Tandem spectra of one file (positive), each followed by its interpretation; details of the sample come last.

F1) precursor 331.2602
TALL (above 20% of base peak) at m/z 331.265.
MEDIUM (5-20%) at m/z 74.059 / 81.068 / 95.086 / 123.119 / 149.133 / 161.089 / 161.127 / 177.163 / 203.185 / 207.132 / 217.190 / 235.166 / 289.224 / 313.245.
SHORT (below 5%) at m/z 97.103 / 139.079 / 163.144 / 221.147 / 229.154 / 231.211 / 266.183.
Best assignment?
Low-mass fragments fit 149.133 C11H17+, 95.086 C7H11+, 74.059 C3H8NO+. No confident formula. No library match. RT = 132 s

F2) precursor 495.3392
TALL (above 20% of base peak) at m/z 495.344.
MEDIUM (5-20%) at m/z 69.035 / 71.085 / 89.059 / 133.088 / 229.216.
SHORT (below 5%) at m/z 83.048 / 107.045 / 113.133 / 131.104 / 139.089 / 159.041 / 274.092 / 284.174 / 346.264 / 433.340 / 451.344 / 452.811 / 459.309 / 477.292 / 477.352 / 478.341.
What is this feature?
Low-mass fragments fit 113.133 C8H17+, 89.059 C4H9O2+, 71.085 C5H11+, 69.035 C4H5O+. Possible markers: 89.059 (polyethylene glycol unit). Candidate ion formulas, none certain: C27H47N2O6+ (70% of fragment height). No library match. RT = 166 s

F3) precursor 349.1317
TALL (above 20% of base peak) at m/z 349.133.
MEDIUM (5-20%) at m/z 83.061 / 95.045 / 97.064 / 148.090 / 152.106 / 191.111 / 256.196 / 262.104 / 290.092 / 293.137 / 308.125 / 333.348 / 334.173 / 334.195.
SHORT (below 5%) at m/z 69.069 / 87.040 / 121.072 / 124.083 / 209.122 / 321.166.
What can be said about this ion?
Low-mass fragments fit 83.061 C4H7N2+, 69.069 C5H9+. No confident formula. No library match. RT = 94 s

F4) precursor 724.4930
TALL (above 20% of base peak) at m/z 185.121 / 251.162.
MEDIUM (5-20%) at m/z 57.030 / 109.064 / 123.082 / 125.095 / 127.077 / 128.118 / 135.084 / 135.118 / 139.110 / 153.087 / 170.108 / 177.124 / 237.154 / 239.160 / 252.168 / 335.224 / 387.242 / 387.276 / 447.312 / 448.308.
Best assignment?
Low-mass fragments fit 135.118 C10H15+. No confident formula. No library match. RT = 184 s

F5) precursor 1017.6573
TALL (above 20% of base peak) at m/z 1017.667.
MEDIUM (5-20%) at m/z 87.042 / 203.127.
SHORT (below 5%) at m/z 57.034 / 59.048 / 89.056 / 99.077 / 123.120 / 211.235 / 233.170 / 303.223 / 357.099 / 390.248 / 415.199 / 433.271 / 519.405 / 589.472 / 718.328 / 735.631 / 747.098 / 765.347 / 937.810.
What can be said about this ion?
Low-mass fragments fit 59.048 C3H7O+, 57.034 C3H5O+. No confident formula. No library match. RT = 215 s

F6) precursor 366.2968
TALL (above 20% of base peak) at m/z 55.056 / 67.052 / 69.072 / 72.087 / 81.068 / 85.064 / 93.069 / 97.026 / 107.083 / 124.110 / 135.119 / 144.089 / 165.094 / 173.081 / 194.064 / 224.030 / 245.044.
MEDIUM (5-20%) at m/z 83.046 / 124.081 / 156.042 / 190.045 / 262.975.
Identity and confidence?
Tentative composition C22H40NO3+. Some main peaks are unassigned, so the spectrum may be mixed. RT = 112 s

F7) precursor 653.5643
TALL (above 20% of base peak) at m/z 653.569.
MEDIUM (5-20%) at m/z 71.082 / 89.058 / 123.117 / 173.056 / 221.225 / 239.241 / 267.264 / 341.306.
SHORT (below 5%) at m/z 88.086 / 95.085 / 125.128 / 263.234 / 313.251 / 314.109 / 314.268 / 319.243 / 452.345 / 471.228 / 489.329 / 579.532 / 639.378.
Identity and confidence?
Tentative composition C40H77O6+. This scan alone may not settle the call. RT = 170 s

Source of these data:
Organism or sample type: Antarctic bacteria
Acquired on: Agilent QTOF
Study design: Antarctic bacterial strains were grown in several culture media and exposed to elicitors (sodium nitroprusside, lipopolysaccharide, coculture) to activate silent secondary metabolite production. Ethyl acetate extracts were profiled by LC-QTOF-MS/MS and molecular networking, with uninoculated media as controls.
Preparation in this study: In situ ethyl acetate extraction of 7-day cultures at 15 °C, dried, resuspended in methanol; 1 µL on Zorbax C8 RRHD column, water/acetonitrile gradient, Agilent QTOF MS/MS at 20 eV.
Sample metadata: medium: M1; treatment: untreated control
Data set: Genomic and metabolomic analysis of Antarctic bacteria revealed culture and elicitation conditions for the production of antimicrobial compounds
Tags: Metabolome, Antarctic, Bacteria
